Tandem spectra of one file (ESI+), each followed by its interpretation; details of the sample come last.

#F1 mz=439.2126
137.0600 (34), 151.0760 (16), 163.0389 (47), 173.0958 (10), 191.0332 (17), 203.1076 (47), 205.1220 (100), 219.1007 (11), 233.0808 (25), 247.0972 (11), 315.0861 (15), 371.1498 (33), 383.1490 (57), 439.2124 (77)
Tentative composition C26H31O6+. This ion alone may not settle the call. Elutes at 7.3 min.
Peak formulas, by exact mass: 137.0600 C8H9O2+; 151.0760 C9H11O2+; 163.0389 C9H7O3+; 173.0958 C12H13O+; 191.0332 C10H7O4+; 203.1076 C13H15O2+; 205.1220 C13H17O2+; 219.1007 C13H15O3+; 233.0808 C13H13O4+; 247.0972 C14H15O4+; 315.0861 C17H15O6+; 371.1498 C21H23O6+ loss of C5H8; 383.1490 C22H23O6+ loss of C4H8; 439.2124 precursor

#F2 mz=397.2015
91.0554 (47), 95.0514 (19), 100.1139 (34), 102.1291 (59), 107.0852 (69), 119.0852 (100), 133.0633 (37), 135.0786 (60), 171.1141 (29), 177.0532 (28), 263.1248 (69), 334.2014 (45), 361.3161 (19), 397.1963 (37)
Composition C24H29O5+; not identified further. This scan alone may not settle the call. Some main peaks are unassigned, so the spectrum may be mixed. Elutes at 7.0 min.

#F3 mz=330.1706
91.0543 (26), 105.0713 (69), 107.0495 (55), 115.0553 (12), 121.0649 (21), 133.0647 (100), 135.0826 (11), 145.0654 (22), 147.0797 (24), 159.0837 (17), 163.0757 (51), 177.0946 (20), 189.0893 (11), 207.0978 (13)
[M+NH4]+ of C19H20O4; a weak lead is c1cc(OCC2CO2)ccc1Cc1ccc(OCC2CO2)cc1 or something close to it. Class: Benzene and substituted derivatives. Elutes at 7.2 min.
Peak formulas, by exact mass: 91.0543 C7H7+; 105.0713 C8H9+; 107.0495 C7H7O+; 115.0553 C9H7+; 121.0649 C8H9O+; 133.0647 C9H9O+; 145.0654 C10H9O+; 147.0797 C10H11O+; 163.0757 C10H11O2+
Possible structures for C19H20O4 [M+NH4]+ (probability): c1cc(OCC2CO2)ccc1Cc1ccc(OCC2CO2)cc1 30%; c1ccc(OCC2CO2)c(Cc2ccccc2OCC2CO2)c1 12%; c1ccc(OCC2CO2)c(Cc2ccc(OCC3CO3)cc2)c1 7%; not listed 51%

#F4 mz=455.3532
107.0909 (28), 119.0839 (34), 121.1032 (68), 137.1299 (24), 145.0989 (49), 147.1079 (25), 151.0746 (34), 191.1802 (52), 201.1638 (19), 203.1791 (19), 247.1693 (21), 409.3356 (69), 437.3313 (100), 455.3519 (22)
Ion C30H47O3+, likely [M+H]+ of C30H46O3; structure open. Elutes at 7.1 min.

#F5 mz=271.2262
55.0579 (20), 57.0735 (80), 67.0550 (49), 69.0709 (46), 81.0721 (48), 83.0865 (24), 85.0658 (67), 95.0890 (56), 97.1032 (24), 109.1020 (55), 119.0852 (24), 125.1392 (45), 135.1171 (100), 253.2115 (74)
Tentative composition C16H31O3+. Elutes at 7.1 min.
Peak formulas, by exact mass: 67.0550 C5H7+; 69.0709 C5H9+; 83.0865 C6H11+; 85.0658 C5H9O+; 109.1020 C8H13+; 119.0852 C9H11+; 135.1171 C10H15+

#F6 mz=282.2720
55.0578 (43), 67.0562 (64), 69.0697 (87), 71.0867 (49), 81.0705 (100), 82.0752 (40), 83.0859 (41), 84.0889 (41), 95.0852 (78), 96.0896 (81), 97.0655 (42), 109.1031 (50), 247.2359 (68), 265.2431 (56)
Losses from the precursor: H2O + NH3 to 247.2359. Small ions: 81.0705 C6H9+, 71.0867 C5H11+, 69.0697 C5H9+. No confident formula. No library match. Elutes at 7.1 min.

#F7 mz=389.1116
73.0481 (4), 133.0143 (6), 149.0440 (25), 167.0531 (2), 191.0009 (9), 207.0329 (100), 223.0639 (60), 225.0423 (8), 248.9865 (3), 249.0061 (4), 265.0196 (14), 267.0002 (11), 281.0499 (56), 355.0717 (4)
Likely siloxane background ion. Elutes at 7.4 min.

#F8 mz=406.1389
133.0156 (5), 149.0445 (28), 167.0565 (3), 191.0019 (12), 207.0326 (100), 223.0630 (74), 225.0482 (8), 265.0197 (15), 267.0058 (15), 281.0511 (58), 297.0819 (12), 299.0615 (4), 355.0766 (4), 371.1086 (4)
Likely siloxane background ion. Elutes at 7.4 min.

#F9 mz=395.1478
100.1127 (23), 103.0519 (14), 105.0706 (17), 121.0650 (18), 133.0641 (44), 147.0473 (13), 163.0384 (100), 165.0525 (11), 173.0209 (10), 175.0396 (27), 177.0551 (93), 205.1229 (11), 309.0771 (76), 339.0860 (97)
Tentative composition C23H23O6+. Elutes at 7.0 min.
Peak formulas, by exact mass: 105.0706 C8H9+; 121.0650 C8H9O+; 133.0641 C9H9O+; 163.0384 C9H7O3+; 175.0396 C10H7O3+; 177.0551 C10H9O3+; 205.1229 C13H17O2+; 309.0771 C18H13O5+ loss of C5H10O; 339.0860 C19H15O6+ loss of C4H8
Possible structures for C23H22O6 [M+H]+ (probability): COc1ccc2c(c1CC=C(C)C)OC1COc3cc4c(cc3C1C2=O)OCO4 (in silico) 13%; not listed 87%

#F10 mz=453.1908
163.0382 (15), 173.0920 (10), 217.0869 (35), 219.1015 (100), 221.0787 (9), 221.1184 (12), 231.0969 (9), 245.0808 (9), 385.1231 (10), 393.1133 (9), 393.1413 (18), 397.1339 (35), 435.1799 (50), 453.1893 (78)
Ion C26H29O7+, likely [M+H]+ of C26H28O7; structure open. Elutes at 6.9 min.
Peak formulas, by exact mass: 163.0382 C9H7O3+; 217.0869 C13H13O3+; 219.1015 C13H15O3+; 221.1184 C13H17O3+; 245.0808 C14H13O4+; 435.1799 C26H27O6+ loss of H2O; 453.1893 precursor

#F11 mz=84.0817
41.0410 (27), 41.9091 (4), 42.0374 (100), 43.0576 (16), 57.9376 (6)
Composition C5H10N+; not identified further. This scan alone may not settle the call. Some main peaks are unassigned, so the spectrum may be mixed. Elutes at 7.2 min.

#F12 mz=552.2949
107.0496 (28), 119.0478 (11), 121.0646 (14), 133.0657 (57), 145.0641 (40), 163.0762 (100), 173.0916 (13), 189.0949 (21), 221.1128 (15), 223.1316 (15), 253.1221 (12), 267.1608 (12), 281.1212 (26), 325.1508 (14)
Tentative composition C32H42NO7+. Elutes at 7.2 min.
Peak formulas, by exact mass: 107.0496 C7H7O+; 119.0478 C8H7O+; 121.0646 C8H9O+; 133.0657 C9H9O+; 145.0641 C10H9O+; 163.0762 C10H11O2+; 223.1316 C13H19O3+; 253.1221 C17H17O2+; 267.1608 C15H23O4+

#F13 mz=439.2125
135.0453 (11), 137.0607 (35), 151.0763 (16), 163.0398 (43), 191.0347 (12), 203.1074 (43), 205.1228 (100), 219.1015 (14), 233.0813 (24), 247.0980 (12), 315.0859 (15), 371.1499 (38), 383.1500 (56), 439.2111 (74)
Tentative composition C26H31O6+. This ion alone may not settle the call. Elutes at 7.3 min.
Peak formulas, by exact mass: 135.0453 C8H7O2+; 137.0607 C8H9O2+; 151.0763 C9H11O2+; 163.0398 C9H7O3+; 191.0347 C10H7O4+; 203.1074 C13H15O2+; 205.1228 C13H17O2+; 219.1015 C13H15O3+; 233.0813 C13H13O4+; 247.0980 C14H15O4+; 315.0859 C17H15O6+; 371.1499 C21H23O6+ loss of C5H8; 383.1500 C22H23O6+ loss of C4H8; 439.2111 precursor

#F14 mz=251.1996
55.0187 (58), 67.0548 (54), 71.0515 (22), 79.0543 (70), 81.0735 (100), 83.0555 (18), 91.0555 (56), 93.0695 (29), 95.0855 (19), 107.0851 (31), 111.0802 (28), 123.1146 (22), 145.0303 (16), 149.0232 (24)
Tentative composition C16H27O2+. Elutes at 7.0 min.
Peak formulas, by exact mass: 55.0187 C3H3O+; 67.0548 C5H7+; 79.0543 C6H7+; 91.0555 C7H7+; 93.0695 C7H9+; 95.0855 C7H11+; 107.0851 C8H11+; 111.0802 C7H11O+
Possible structures for C16H26O2 [M+H]+ (probability): 3E,8Z,11Z-Tetradecatrienyl acetate, CCC=CCC=CCCCC=CCCOC(C)=O 14%; not listed 86%

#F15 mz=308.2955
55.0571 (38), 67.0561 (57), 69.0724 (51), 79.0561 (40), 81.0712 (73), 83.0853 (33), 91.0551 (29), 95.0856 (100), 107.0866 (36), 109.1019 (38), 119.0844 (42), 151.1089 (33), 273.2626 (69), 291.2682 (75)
Ion C20H38NO+, likely [M+H]+ of C20H37NO; structure open. Elutes at 7.3 min.
Peak formulas, by exact mass: 79.0561 C6H7+; 81.0712 C6H9+; 83.0853 C6H11+; 91.0551 C7H7+; 95.0856 C7H11+; 107.0866 C8H11+; 109.1019 C8H13+; 119.0844 C9H11+; 291.2682 C20H35O+ loss of NH3

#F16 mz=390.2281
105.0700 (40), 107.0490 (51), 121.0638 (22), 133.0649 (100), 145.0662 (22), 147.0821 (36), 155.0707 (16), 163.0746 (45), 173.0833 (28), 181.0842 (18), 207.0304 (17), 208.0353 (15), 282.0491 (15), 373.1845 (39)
Tentative composition C22H32NO5+. Elutes at 7.3 min.
Peak formulas, by exact mass: 105.0700 C8H9+; 107.0490 C7H7O+; 121.0638 C8H9O+; 133.0649 C9H9O+; 145.0662 C10H9O+; 147.0821 C10H11O+; 155.0707 C8H11O3+; 163.0746 C10H11O2+; 207.0304 C10H7O5+

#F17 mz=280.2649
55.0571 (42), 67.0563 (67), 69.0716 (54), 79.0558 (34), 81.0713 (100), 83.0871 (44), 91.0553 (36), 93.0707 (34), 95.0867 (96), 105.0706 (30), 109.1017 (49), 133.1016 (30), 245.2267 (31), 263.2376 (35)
Composition C18H34NO+; not identified further. Elutes at 7.1 min.
Peak formulas, by exact mass: 69.0716 C5H9+; 79.0558 C6H7+; 81.0713 C6H9+; 83.0871 C6H11+; 91.0553 C7H7+; 93.0707 C7H9+; 95.0867 C7H11+; 105.0706 C8H9+; 109.1017 C8H13+; 133.1016 C10H13+; 245.2267 C18H29+ loss of H2O + NH3; 263.2376 C18H31O+ loss of NH3

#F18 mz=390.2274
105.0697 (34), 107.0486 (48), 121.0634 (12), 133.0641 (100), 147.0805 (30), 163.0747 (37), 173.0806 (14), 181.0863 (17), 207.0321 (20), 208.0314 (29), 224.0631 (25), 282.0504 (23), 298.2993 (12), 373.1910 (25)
Tentative composition C22H32NO5+. Elutes at 7.4 min.
Peak formulas, by exact mass: 105.0697 C8H9+; 107.0486 C7H7O+; 121.0634 C8H9O+; 133.0641 C9H9O+; 147.0805 C10H11O+; 163.0747 C10H11O2+; 173.0806 C8H13O4+; 181.0863 C10H13O3+

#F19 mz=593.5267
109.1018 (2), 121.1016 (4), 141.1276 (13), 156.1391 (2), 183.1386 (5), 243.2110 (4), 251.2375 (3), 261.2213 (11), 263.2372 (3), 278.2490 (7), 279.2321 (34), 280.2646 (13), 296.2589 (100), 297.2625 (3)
Formula candidates: C36H69N2O4+ 0.21. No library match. Elutes at 7.1 min.

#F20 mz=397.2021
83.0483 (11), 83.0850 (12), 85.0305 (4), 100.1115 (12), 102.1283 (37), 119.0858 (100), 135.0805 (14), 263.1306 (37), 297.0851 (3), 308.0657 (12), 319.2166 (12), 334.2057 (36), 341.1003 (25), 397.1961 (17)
Tentative composition C24H29O5+. This scan alone may not settle the call. Elutes at 6.9 min.
Peak formulas, by exact mass: 83.0483 C5H7O+; 83.0850 C6H11+; 119.0858 C9H11+; 135.0805 C9H11O+; 263.1306 C15H19O4+

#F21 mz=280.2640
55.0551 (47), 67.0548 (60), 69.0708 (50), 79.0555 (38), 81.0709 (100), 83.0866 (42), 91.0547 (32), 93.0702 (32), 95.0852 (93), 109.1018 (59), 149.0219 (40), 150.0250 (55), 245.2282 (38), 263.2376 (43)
Composition C18H34NO+; not identified further. Class: Fatty Acyls. Elutes at 7.4 min.
Peak formulas, by exact mass: 55.0551 C4H7+; 67.0548 C5H7+; 69.0708 C5H9+; 79.0555 C6H7+; 81.0709 C6H9+; 83.0866 C6H11+; 91.0547 C7H7+; 93.0702 C7H9+; 95.0852 C7H11+; 109.1018 C8H13+; 245.2282 C18H29+ loss of H2O + NH3; 263.2376 C18H31O+ loss of NH3

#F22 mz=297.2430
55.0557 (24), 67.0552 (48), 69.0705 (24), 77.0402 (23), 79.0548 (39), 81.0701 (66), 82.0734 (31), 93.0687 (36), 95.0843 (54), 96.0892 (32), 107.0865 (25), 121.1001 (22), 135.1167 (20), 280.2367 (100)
Composition C18H33O3+; not identified further. Elutes at 6.9 min.
Peak formulas, by exact mass: 55.0557 C4H7+; 67.0552 C5H7+; 69.0705 C5H9+; 77.0402 C6H5+; 79.0548 C6H7+; 81.0701 C6H9+; 93.0687 C7H9+; 95.0843 C7H11+; 107.0865 C8H11+; 121.1001 C9H13+; 135.1167 C10H15+

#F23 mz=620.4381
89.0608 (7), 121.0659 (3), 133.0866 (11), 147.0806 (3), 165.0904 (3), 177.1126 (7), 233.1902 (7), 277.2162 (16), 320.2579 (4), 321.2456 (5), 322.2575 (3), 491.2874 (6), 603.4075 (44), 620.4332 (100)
Tentatively Igepal CA, CC(C)(C)CC(C)(C)c1ccc(OCCOCCOCCOCCOCCOCCOCCOCCOCCO)cc1 (C32H58O10, [M+NH4]+). Class: Benzene and substituted derivatives. Elutes at 7.1 min.
Peak formulas, by exact mass: 89.0608 C4H9O2+; 121.0659 C8H9O+; 133.0866 C6H13O3+; 147.0806 C10H11O+; 165.0904 C10H13O2+; 177.1126 C8H17O4+; 233.1902 C16H25O+; 277.2162 C18H29O2+; 320.2579 C20H34NO2+; 322.2575 C16H36NO5+; 491.2874 C24H43O10+; 603.4075 C32H59O10+ loss of NH3; 620.4332 precursor
Possible structures for C32H58O10 [M+NH4]+ (probability): Igepal CA, CC(C)(C)CC(C)(C)c1ccc(OCCOCCOCCOCCOCCOCCOCCOCCOCCO)cc1 56%; CCCCCCCCc1ccc(OCCOCCOCCOCCOCCOCCOCCOCCOCCO)cc1 13%; not listed 31%

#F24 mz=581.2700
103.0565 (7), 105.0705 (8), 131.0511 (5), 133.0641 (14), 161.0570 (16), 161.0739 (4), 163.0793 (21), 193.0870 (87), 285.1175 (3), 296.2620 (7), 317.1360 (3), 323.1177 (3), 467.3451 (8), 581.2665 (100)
Tentatively COc1cc(C(OC)C(COC(=O)CC(C)C)Oc2ccc(C=CCOC(=O)CC(C)C)cc2OC)ccc1O (C31H42O9, [M+Na]+). Class: Phenols. Elutes at 7.2 min.
Peak formulas, by exact mass: 105.0705 C8H9+; 131.0511 C9H7O+; 161.0570 C8H10NaO2+; 193.0870 C11H13O3+; 581.2665 precursor
Possible structures for C31H42O9 [M+Na]+ (probability): COc1cc(C(OC)C(COC(=O)CC(C)C)Oc2ccc(C=CCOC(=O)CC(C)C)cc2OC)ccc1O 52%; not listed 48%

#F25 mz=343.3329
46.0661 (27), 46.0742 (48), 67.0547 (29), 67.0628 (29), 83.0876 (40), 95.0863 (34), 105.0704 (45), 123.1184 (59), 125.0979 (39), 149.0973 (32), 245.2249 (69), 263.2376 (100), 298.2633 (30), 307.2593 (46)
Small ions: 125.0979 C8H13O+, 123.1184 C9H15+, 105.0704 C8H9+, 95.0863 C7H11+, 67.0547 C5H7+, 46.0661 C2H8N+. Formula candidates: C20H43N2O2+ 0.11. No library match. Elutes at 7.4 min.

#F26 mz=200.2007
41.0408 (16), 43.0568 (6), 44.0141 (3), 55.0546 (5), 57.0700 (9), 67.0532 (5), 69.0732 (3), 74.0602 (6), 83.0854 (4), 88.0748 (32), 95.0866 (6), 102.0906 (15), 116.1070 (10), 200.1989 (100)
Small ions: 88.0748 C4H10NO+, 83.0854 C6H11+, 74.0602 C3H8NO+, 57.0700 C4H9+, 55.0546 C4H7+. No confident formula. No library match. Elutes at 7.1 min.

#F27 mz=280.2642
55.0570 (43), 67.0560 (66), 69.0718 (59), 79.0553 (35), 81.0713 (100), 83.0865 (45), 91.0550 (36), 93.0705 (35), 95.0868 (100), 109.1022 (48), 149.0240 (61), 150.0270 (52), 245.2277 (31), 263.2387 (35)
A weak lead: FA 18:2 amide, C18H33NO, [M+H]+. Elutes at 7.0 min.
Peak formulas, by exact mass: 67.0560 C5H7+; 79.0553 C6H7+; 81.0713 C6H9+; 83.0865 C6H11+; 91.0550 C7H7+; 93.0705 C7H9+; 95.0868 C7H11+; 109.1022 C8H13+; 245.2277 C18H29+ loss of H2O + NH3; 263.2387 C18H31O+ loss of NH3

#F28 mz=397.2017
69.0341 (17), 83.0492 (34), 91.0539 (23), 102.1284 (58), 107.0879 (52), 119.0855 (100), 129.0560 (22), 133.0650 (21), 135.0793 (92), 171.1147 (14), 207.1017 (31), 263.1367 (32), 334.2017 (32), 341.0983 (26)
Tentative composition C24H29O5+. Elutes at 7.0 min.
Peak formulas, by exact mass: 69.0341 C4H5O+; 83.0492 C5H7O+; 91.0539 C7H7+; 119.0855 C9H11+; 129.0560 C6H9O3+; 133.0650 C9H9O+; 135.0793 C9H11O+; 207.1017 C12H15O3+

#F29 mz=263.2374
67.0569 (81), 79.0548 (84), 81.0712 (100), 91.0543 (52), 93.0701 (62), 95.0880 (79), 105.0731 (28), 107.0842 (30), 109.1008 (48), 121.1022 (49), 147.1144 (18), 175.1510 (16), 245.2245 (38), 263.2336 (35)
Composition C18H31O+; not identified further. Elutes at 7.0 min.
Peak formulas, by exact mass: 79.0548 C6H7+; 81.0712 C6H9+; 91.0543 C7H7+; 93.0701 C7H9+; 107.0842 C8H11+; 109.1008 C8H13+; 121.1022 C9H13+; 245.2245 C18H29+ loss of H2O

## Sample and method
Source given for the study: unidentified soil organisms
Instrument: TripleTOF 5600
Material: soil
Method: positive mode, TripleTOF 5600
Project: Nitrogen deposition soil samples
Tags: untargeted soil metabolomics
